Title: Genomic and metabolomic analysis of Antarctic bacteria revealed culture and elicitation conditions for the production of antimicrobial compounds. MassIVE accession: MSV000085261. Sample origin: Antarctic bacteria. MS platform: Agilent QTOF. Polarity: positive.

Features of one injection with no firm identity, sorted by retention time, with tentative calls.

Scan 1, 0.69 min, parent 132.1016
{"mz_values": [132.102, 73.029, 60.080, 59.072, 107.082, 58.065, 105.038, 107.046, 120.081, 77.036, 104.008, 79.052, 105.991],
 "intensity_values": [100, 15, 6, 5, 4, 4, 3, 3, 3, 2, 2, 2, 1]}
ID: The ion is C6H14NO2+. A better scan would help confirm this.
Peak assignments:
- 132.102 precursor
- 73.029 C3H5O2+ loss of C3H9N
- 60.080 C3H10N+ loss of C3H4O2
- 58.065 C3H8N+ loss of C3H6O2
Ranked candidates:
- 17% (2-hydroxy-3-oxopropyl)-trimethylazanium, C[N+](C)(C)CC(O)C=O as [M]+
- 13% Beta-alanine betaine, C[N+](C)(C)CCC(=O)[O-] as [M+H]+
- 70% something else

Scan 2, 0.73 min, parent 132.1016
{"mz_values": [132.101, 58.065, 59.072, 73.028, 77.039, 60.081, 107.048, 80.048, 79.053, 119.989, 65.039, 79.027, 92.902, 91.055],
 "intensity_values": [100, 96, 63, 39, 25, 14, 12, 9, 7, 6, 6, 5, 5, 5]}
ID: C6H14NO2+; most likely C6H13NO2 as [M+H]+. No structure assigned.
Peak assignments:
- 132.101 precursor
- 80.048 C5H6N+ loss of CH8O2
- 79.053 C6H7+ loss of 2 H2O + NH3
- 73.028 C3H5O2+ loss of C3H9N
- 65.039 C5H5+ loss of CH9NO2
- 60.081 C3H10N+ loss of C3H4O2
- 58.065 C3H8N+ loss of C3H6O2
Ranked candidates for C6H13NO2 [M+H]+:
- 55% Beta-alanine betaine, C[N+](C)(C)CCC(=O)[O-]
- 45% something else

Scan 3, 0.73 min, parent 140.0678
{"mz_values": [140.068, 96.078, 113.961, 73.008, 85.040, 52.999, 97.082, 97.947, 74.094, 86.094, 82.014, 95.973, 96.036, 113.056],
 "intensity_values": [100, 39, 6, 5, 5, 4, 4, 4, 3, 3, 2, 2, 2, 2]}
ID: Best ion formula, uncertain: C5H11NNaO2+. A better scan would help confirm this.
Peak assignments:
- 140.068 precursor
- 113.056 C4H10NaO2+ loss of HCN
- 96.078 C4H11NNa+ loss of CO2
- 52.999 CH2NaO+ loss of C4H9NO

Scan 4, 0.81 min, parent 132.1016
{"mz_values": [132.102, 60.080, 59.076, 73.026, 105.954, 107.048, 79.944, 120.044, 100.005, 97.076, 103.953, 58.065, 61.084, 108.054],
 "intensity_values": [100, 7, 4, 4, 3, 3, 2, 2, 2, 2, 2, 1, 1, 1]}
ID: The ion is C6H14NO2+. A better scan would help confirm this.

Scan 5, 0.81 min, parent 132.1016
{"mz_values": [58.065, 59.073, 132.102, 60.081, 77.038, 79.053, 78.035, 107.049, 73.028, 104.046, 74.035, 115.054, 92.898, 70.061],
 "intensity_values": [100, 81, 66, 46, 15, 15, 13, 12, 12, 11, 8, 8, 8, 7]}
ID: C6H14NO2+; most likely C6H13NO2 as [M+H]+. No structure assigned.
Peak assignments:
- 132.102 precursor
- 79.053 C6H7+ loss of 2 H2O + NH3
- 73.028 C3H5O2+ loss of C3H9N
- 60.081 C3H10N+ loss of C3H4O2
- 58.065 C3H8N+ loss of C3H6O2
Ranked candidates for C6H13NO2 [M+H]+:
- 53% Beta-alanine betaine, C[N+](C)(C)CCC(=O)[O-]
- 47% something else

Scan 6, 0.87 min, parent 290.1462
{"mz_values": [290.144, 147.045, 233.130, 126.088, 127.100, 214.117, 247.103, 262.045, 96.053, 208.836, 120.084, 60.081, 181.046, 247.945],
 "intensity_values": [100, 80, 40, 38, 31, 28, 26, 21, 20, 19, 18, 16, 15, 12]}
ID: Fragments with one fitting formula: 60.081 C3H10N+.

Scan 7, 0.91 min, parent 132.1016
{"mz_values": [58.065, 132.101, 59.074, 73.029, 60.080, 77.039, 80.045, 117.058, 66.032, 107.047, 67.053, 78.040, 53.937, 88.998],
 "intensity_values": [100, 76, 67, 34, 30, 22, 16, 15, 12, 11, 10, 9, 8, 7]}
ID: C6H14NO2+; most likely C6H13NO2 as [M+H]+. No structure assigned.
Peak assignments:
- 132.101 precursor
- 73.029 C3H5O2+ loss of C3H9N
- 67.053 C5H7+ loss of CH7NO2
- 66.032 C4H4N+ loss of C2H10O2
- 58.065 C3H8N+ loss of C3H6O2
Ranked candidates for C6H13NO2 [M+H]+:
- 53% Beta-alanine betaine, C[N+](C)(C)CCC(=O)[O-]
- 47% something else

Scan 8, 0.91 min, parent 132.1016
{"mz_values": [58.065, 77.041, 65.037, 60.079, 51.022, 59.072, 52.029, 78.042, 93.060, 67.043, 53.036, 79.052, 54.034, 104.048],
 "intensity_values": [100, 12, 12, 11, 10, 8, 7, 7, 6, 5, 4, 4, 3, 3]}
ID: C6H14NO2+; most likely C6H13NO2 as [M+H]+. No structure assigned.
Peak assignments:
- 60.079 C3H10N+ loss of C3H4O2
- 58.065 C3H8N+ loss of C3H6O2
- 51.022 C4H3+ loss of C2H11NO2
Ranked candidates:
- 28% Alanine betaine, CC(C(=O)[O-])[N+](C)(C)C as [M+H]+
- 7% (2-methoxy-2-oxoethyl)-trimethylazanium, COC(=O)C[N+](C)(C)C as [M]+
- 4% Beta-alanine betaine, C[N+](C)(C)CCC(=O)[O-] as [M+H]+
- 4% (3-hydroxy-2-oxopropyl)-trimethylazanium, C[N+](C)(C)CC(=O)CO as [M]+
- 57% something else

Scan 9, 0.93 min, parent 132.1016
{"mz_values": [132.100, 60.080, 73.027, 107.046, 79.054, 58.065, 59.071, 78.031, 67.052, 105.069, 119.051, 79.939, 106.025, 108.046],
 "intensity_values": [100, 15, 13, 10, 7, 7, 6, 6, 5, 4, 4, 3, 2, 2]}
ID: Precursor loses C3H9N to 73.027. Fragments with one fitting formula: 73.027 C3H5O2+, 60.080 C3H10N+, 58.065 C3H8N+.

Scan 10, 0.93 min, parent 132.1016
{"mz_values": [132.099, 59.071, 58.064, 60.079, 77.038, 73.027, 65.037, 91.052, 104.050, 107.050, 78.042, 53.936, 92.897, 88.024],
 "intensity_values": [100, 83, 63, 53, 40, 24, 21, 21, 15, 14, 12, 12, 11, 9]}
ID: Fragments with one fitting formula: 73.027 C3H5O2+, 58.064 C3H8N+.

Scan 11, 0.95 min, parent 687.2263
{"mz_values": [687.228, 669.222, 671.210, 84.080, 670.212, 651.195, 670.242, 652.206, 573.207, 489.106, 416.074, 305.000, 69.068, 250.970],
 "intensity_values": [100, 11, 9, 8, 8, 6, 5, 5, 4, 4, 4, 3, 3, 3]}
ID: Fragments with one fitting formula: 84.080 C5H10N+. Often a marker: 84.080 (lysine or pipecolate immonium); isomers are possible.

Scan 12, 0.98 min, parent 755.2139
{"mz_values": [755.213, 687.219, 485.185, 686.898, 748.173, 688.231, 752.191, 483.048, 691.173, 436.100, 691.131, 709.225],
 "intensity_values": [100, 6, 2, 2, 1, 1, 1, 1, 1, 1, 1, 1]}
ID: Formula candidates: C48H32N2NaO6+, score 0.14.

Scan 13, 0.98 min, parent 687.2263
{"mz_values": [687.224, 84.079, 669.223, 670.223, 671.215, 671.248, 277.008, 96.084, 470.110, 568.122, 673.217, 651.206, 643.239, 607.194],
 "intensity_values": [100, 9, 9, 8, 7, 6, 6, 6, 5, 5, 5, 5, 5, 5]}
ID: Precursor loses 2 H2O to 651.206, CO2 to 643.239. Fragments with one fitting formula: 84.079 C5H10N+. Often a marker: 84.079 (lysine or pipecolate immonium); isomers are possible. Formula candidates: C38H36N2NaO9+, score 0.18.

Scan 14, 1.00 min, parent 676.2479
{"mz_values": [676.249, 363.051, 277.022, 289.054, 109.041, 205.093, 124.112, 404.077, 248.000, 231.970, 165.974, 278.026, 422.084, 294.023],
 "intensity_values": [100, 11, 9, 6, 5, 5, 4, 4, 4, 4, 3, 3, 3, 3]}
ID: Best ion formula, uncertain: C36H37ClF2N5O4+.
Peak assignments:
- 676.249 precursor
- 205.093 C6H13N4O4+
- 124.112 C8H14N+

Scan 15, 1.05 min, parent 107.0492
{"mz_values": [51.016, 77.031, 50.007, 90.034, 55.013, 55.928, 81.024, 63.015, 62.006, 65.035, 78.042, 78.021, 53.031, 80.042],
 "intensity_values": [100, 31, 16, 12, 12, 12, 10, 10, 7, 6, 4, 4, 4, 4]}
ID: Best ion formula, uncertain: C7H7O+. Much of the strong signal is not assigned to this ion.

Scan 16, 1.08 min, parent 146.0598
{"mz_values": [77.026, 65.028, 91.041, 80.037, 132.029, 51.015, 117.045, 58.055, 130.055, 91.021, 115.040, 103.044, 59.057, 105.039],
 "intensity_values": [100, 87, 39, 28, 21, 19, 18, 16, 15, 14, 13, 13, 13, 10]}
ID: Best ion formula, uncertain: C9H8NO+. A better scan would help confirm this. Much of the strong signal is not assigned to this ion.

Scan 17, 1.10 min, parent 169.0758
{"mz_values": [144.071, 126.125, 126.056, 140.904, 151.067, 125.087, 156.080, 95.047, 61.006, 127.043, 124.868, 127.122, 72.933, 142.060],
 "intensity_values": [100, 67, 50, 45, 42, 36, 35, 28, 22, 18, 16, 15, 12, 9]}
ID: Precursor loses CO2 to 125.087. Fragments with one fitting formula: 126.056 C6H8NO2+.

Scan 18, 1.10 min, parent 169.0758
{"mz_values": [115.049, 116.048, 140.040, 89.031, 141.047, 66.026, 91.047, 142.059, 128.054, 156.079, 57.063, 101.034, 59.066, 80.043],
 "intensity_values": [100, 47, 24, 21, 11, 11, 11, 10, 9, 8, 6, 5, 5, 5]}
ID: The ion is C11H9N2+. A better scan would help confirm this. Much of the strong signal is not assigned to this ion.

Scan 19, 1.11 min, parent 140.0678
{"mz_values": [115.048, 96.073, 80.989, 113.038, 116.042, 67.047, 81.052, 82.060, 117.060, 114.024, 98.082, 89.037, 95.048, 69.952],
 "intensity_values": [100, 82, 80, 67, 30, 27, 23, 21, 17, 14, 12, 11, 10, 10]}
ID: Best ion formula, uncertain: C5H11NNaO2+. A better scan would help confirm this. Much of the strong signal is not assigned to this ion.

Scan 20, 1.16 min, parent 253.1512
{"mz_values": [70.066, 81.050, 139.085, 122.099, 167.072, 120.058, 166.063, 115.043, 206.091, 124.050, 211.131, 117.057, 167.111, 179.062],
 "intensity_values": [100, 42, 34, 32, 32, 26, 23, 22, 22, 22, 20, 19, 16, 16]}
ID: Fragments with one fitting formula: 70.066 C4H8N+. Often a marker: 70.066 (proline immonium); isomers are possible.

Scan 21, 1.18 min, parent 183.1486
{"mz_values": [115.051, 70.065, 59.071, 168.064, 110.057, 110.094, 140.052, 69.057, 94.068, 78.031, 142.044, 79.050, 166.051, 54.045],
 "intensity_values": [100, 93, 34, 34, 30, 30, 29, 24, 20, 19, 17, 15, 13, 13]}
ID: The ion is C10H19N2O+. A better scan would help confirm this. Much of the strong signal is not assigned to this ion.

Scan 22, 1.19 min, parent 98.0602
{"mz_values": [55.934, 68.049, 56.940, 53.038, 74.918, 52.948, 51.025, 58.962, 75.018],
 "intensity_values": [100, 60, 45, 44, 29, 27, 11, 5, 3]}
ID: The ion is C5H8NO+. A better scan would help confirm this. Much of the strong signal is not assigned to this ion.

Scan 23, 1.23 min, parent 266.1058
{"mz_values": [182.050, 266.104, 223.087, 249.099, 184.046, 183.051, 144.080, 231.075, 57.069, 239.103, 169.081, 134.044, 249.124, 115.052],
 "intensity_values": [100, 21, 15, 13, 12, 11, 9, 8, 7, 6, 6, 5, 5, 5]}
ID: Likely CSc1nc(NCC=C(C)CO)c2[nH]cnc2n1 (C11H15N5OS, [M+H]+). A better scan would help confirm this.
Peak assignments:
- 266.104 precursor
- 134.044 C5H4N5+
- 57.069 C4H9+
Ranked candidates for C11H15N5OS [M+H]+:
- 75% CSc1nc(NCC=C(C)CO)c2[nH]cnc2n1
- 25% something else

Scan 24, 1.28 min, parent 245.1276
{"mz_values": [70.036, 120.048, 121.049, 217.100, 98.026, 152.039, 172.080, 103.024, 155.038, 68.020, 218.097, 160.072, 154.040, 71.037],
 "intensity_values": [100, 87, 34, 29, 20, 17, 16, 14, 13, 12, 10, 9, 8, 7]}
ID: Best ion formula, uncertain: C14H17N2O2+. A better scan would help confirm this.

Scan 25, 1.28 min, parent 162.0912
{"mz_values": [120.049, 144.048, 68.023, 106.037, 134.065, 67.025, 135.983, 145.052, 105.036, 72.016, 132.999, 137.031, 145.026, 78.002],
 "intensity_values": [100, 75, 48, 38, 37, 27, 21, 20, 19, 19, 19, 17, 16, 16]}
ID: Best ion formula, uncertain: C10H12NO+. A better scan would help confirm this.

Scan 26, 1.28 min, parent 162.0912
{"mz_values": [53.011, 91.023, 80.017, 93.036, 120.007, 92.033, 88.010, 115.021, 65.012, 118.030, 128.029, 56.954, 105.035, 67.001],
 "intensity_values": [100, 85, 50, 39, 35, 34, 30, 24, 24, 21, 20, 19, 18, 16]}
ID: Best ion formula, uncertain: C10H12NO+. A better scan would help confirm this. Much of the strong signal is not assigned to this ion.

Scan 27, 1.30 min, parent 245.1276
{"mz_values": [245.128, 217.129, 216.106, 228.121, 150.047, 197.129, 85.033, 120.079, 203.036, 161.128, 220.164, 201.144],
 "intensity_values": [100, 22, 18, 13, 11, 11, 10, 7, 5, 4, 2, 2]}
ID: C14H17N2O2+; most likely C14H16N2O2 as [M+H]+. No structure assigned.

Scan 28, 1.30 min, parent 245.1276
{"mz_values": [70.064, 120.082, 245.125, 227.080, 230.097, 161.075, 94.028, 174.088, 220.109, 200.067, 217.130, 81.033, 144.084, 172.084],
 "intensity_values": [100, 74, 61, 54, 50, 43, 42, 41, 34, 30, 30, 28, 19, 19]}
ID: [M+H]+ of C14H16N2O2; a weak lead is cyclo(L-Phe-D-Pro), O=C1NC(Cc2ccccc2)C(=O)N2CCCC12 or something close to it. Much of the strong signal is not assigned to this ion.

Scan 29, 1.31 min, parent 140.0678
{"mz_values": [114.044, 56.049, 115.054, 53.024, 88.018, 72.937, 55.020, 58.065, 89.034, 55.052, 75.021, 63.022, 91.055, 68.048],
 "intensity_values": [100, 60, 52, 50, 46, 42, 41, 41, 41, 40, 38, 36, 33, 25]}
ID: The ion is C5H11NNaO2+. A better scan would help confirm this. Much of the strong signal is not assigned to this ion.
